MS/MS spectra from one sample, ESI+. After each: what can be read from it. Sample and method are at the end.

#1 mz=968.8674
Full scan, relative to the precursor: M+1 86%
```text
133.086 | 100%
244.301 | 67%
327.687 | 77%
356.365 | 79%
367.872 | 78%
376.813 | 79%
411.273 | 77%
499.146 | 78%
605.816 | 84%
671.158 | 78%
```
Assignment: Ion formula probably C62H114NO6+. Retention 765 s. Energy setting: 35.

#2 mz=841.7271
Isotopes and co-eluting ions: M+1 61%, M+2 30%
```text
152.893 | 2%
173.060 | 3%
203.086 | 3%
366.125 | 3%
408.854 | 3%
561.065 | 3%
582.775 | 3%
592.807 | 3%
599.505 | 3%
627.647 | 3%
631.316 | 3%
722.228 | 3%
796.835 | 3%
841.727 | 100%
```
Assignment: Composition C52H98NaO6+; not identified further. This scan alone may not settle the call. Retention 765 s. Energy setting: 35.

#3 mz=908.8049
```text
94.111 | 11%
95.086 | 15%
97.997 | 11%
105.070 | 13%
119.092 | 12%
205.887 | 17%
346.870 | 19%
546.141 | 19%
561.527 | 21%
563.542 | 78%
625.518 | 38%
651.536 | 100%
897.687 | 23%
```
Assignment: Ion formula probably C59H106NO5+. This scan alone may not settle the call. (p = 0.73) The spectrum may be mixed. Retention 766 s. Energy setting: 35.
Peaks:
651.536: C43H71O4+
625.518: C41H69O4+
561.527: C40H67N+•
105.070: C8H9+
95.086: C7H11+

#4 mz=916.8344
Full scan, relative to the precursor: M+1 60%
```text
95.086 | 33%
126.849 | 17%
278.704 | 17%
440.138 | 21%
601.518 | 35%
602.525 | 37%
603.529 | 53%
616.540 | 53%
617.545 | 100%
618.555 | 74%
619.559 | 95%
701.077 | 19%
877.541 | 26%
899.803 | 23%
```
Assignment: Composition C58H110NO6+; not identified further. Retention 766 s. Energy setting: 35.

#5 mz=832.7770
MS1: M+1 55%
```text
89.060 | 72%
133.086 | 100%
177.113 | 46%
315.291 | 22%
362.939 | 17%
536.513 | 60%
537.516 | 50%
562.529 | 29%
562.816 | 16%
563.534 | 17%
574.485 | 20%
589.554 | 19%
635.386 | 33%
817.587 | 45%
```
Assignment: Composition C53H102NO5+; not identified further. This scan alone may not settle the call. Retention 766 s. Energy setting: 35.

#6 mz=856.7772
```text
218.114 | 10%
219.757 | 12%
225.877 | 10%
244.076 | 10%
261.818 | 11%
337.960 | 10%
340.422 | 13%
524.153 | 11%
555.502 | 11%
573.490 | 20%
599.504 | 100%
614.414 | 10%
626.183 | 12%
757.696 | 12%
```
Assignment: Ion formula probably C55H102NO5+. Retention 766 s. Energy setting: 35.
Peaks:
757.696: C49H91NO4+•
599.504: C39H67O4+
573.490: C37H65O4+
555.502: C37H65NO2+•

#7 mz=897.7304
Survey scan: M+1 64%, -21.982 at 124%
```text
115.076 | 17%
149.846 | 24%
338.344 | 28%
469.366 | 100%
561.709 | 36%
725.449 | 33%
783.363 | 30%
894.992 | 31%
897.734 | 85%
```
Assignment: Ion formula probably C55H102KO6+. Another ion of the same compound would help confirm this. Retention 767 s. Energy setting: 35.

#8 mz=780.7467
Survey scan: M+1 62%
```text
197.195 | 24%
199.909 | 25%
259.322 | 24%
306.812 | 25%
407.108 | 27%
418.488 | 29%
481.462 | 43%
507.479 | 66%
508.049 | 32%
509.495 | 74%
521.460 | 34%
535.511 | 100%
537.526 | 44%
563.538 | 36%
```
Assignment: Ion formula probably C49H98NO5+. Retention 767 s. Energy setting: 35.
Peaks:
563.538: C37H71O3+
537.526: C35H69O3+
535.511: C35H67O3+
509.495: C33H65O3+
507.479: C33H63O3+
481.462: C31H61O3+

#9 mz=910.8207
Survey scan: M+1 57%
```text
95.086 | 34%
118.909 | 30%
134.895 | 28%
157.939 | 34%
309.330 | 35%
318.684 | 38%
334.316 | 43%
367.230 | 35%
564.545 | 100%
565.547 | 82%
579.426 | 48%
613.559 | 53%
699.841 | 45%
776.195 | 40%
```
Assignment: Composition C59H108NO5+; not identified further. This scan alone may not settle the call. Retention 768 s. Energy setting: 35.

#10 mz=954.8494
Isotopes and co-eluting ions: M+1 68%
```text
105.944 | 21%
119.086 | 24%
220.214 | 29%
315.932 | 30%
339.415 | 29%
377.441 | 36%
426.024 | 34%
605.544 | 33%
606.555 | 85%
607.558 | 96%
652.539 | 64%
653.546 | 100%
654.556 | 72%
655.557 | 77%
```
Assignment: Composition C61H112NO6+; not identified further. Retention 768 s. Energy setting: 35.

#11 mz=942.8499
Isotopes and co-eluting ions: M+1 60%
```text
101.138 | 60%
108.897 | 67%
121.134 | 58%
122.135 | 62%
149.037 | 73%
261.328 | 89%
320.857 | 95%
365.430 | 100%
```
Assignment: Ion formula probably C60H112NO6+. Some main peaks are unassigned, so the spectrum may be mixed. Retention 768 s. Energy setting: 35.

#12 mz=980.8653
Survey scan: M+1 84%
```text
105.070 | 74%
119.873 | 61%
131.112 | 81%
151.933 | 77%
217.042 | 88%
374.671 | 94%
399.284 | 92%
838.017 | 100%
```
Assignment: Ion formula probably C63H114NO6+. Some main peaks are unassigned, so the spectrum may be mixed. Retention 768 s. Energy setting: 35.

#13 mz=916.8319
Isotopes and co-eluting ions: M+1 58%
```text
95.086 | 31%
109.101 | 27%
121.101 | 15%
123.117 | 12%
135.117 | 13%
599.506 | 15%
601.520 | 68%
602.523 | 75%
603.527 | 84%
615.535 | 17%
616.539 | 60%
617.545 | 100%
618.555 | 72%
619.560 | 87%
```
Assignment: Composition C58H110NO6+; not identified further. Retention 769 s. Energy setting: 35.

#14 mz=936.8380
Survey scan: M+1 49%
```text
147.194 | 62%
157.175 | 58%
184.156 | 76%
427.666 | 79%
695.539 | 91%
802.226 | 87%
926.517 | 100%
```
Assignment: Ion formula probably C61H110NO5+. This scan alone may not settle the call. Some main peaks are unassigned, so the spectrum may be mixed. Retention 770 s. Energy setting: 35.

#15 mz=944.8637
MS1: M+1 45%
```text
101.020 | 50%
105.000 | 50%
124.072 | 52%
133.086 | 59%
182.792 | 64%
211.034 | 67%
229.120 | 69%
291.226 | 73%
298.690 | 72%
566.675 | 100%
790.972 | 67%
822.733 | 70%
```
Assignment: Ion formula probably C60H114NO6+. This scan alone may not settle the call. Some main peaks are unassigned, so the spectrum may be mixed. Retention 770 s. Energy setting: 35.

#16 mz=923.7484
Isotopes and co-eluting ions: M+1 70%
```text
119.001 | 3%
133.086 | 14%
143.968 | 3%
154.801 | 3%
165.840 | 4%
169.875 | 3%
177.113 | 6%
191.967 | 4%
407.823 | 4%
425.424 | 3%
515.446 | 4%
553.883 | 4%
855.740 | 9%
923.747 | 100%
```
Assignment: Composition C57H104KO6+; not identified further. Another ion of the same compound would help confirm this. Retention 770 s. Energy setting: 35.

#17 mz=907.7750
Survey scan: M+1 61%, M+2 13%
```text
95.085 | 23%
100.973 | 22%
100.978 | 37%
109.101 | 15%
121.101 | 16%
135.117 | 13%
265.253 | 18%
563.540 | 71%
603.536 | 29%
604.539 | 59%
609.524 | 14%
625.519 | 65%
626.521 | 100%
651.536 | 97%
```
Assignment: Ion formula probably C57H104NaO6+. (p = 0.61). Retention 770 s. Energy setting: 35.
Peaks:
603.536: C39H71O4+
563.540: C37H71O3+
265.253: C18H33O+
135.117: C10H15+
121.101: C9H13+
109.101: C8H13+
95.085: C7H11+

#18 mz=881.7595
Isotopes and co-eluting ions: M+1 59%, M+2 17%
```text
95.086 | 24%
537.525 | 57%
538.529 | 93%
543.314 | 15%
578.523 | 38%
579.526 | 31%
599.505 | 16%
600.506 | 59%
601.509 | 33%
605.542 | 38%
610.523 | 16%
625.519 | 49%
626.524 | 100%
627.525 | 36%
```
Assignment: Composition C55H102NaO6+; not identified further. This scan alone may not settle the call. Retention 771 s. Energy setting: 35.

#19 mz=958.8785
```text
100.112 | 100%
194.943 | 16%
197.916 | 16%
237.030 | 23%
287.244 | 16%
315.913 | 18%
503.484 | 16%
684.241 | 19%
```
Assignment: Ion formula probably C61H116NO6+. This scan alone may not settle the call. (p = 0.77). Retention 772 s. Energy setting: 35.
Peaks:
503.484: C34H63O2+

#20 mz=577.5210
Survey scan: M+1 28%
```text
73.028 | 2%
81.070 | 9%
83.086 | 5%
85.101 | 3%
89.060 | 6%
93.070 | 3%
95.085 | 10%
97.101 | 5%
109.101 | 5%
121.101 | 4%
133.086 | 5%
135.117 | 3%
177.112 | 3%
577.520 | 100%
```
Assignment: Likely formula C37H70O5 ([M+H-H2O]+, ion C37H69O4+). Class: Glycerolipids. (p = 0.72). Retention 772 s. Energy setting: 35.
Peaks:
577.520: C37H69O4+ precursor
135.117: C10H15+
121.101: C9H13+
109.101: C8H13+
97.101: C7H13+
95.085: C7H11+
93.070: C7H9+
85.101: C6H13+
83.086: C6H11+
81.070: C6H9+
73.028: C3H5O2+

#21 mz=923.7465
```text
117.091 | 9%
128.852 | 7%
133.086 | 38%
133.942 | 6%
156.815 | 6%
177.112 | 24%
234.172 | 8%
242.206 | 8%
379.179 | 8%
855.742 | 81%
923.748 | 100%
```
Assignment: Ion formula probably C57H104KO6+. Retention 773 s. Energy setting: 35.
Peaks:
923.748: C57H104KO6+ precursor
855.742: C55H99O6+ (loss of C2H5K)
117.091: C6H13O2+

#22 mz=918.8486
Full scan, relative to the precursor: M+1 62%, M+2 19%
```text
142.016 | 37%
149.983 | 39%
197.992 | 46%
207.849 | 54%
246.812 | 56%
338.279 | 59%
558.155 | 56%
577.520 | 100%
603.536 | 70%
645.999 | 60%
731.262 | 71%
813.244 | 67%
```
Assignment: Ion formula probably C58H112NO6+. Retention 774 s. Energy setting: 35.

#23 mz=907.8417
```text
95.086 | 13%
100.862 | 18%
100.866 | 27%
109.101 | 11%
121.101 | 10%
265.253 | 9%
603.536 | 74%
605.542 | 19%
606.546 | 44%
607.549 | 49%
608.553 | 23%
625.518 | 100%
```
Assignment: Ion formula probably C56H111N2O6+. Another ion of the same compound would help confirm this. The spectrum may be mixed. Retention 774 s. Energy setting: 35.

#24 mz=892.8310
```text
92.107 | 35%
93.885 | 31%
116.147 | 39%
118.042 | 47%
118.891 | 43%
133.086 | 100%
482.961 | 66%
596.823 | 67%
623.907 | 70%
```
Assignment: Ion formula probably C56H110NO6+. This scan alone may not settle the call. Retention 775 s. Energy setting: 35.

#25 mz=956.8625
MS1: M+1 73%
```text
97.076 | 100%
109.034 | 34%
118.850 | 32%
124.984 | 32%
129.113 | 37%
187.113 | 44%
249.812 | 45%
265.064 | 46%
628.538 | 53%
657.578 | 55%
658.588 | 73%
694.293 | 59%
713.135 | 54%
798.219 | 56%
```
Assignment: Composition C61H114NO6+; not identified further. This scan alone may not settle the call. Some main peaks are unassigned, so the spectrum may be mixed. Retention 775 s. Energy setting: 35.

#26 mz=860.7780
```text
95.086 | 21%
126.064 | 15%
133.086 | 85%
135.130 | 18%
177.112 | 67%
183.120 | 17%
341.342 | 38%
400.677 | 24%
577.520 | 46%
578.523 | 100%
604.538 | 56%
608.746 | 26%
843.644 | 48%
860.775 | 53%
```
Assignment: Ion formula probably C55H103O6+. The selected precursor is its M+1 isotope peak. Retention 776 s. Energy setting: 35.

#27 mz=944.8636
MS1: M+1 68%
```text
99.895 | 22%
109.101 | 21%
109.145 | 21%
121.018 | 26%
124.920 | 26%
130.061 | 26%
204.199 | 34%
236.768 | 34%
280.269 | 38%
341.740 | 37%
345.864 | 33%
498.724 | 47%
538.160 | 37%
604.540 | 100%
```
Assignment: Composition C60H114NO6+; not identified further. This scan alone may not settle the call. Some main peaks are unassigned, so the spectrum may be mixed. Retention 777 s. Energy setting: 35.

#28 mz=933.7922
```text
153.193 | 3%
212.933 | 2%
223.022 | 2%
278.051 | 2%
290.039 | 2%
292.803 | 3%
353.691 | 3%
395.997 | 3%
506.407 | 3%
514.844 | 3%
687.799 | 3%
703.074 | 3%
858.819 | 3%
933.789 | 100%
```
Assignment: Ion formula probably C61H105O6+. This scan alone may not settle the call. Retention 777 s. Energy setting: 35.

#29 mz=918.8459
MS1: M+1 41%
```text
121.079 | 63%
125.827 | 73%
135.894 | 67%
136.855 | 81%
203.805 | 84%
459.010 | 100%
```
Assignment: Ion formula probably C58H112NO6+. This scan alone may not settle the call. Some main peaks are unassigned, so the spectrum may be mixed. Retention 777 s. Energy setting: 35.

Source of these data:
Source: Homo sapiens
Mass spectrometer: Obitrap ID-X Tribrid
Clinical group: deceased body donor
Decomposition stage: Fresh
Time: 2-10 days (fresh, pre-placement)
Material: tibial bone
Method: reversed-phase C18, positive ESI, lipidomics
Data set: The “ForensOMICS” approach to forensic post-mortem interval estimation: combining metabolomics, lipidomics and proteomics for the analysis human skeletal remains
